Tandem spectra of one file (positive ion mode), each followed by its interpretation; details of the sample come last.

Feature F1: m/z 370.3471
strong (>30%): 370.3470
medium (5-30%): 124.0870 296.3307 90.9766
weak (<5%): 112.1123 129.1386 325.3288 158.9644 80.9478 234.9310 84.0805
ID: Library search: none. No formula scored well. By mass alone: 129.1386 C7H17N2+, 124.0870 C6H10N3+, 112.1123 C7H14N+. Eluted at 13.1 min.

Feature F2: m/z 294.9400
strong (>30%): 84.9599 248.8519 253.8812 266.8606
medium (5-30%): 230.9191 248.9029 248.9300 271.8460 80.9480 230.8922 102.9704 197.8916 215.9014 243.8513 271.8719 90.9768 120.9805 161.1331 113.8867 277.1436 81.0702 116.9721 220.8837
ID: Likely inorganic or metal-containing ion. Estimated probability 0.80. Eluted at 13.1 min.

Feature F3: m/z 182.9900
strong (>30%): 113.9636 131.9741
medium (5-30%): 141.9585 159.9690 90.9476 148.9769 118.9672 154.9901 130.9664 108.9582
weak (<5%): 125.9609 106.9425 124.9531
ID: Likely inorganic or metal-containing ion. Estimated probability 0.80. Eluted at 13.1 min.

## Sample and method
Source given for the study: environmental samples
Acquired on: Q Exactive
Preparation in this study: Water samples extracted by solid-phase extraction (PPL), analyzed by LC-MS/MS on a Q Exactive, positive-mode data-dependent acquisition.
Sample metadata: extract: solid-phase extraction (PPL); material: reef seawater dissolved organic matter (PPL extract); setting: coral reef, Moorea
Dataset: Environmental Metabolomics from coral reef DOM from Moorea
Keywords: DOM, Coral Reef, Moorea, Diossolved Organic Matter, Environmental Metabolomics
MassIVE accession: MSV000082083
